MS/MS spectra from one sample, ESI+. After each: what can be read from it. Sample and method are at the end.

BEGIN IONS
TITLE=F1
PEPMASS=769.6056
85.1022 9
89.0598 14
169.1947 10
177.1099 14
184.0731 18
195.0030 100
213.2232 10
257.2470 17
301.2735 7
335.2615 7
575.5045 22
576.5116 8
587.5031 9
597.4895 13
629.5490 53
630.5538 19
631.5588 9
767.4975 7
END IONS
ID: Fragments with one fitting formula: 169.1947 C12H25+, 89.0598 C4H9O2+. Observed at 9.6 min.

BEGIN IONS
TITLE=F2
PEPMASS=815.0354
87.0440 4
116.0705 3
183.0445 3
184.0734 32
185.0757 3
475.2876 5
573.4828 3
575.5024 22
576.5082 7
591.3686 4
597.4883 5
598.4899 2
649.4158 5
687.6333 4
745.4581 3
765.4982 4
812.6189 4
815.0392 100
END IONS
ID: Fragments with one fitting formula: 116.0705 C5H10NO2+, 87.0440 C4H7O2+. Observed at 10.7 min.

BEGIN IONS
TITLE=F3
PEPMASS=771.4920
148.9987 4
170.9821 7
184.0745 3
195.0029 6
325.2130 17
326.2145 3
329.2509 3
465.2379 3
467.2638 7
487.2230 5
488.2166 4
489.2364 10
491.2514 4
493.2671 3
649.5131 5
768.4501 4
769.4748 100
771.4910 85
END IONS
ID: Peaks explained: 195.0029 C3H9NaO6P+, 170.9821 C4H5NaO4P+. Ion formula probably C43H73NaO8P+. Observed at 13.0 min.

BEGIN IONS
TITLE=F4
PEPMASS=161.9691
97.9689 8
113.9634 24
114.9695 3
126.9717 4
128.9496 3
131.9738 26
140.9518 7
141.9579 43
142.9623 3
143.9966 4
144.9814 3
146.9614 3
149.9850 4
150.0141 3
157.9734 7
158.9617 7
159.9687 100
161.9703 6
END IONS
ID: Likely inorganic or metal-containing ion. Observed at 13.5 min.

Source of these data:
Source given for the study: food metagenome
Mass spectrometer: maXis
Food category: food_source_plant
Extract: ethanol-water (19:1)
Material: Carrots_cooked_NS_as_to_form_fat_added_in_cooking
Setting: solid material, frozen
Method: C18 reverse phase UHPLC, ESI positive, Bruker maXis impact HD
Project: GFOP - Food - Beverage - Data set 1
Keywords: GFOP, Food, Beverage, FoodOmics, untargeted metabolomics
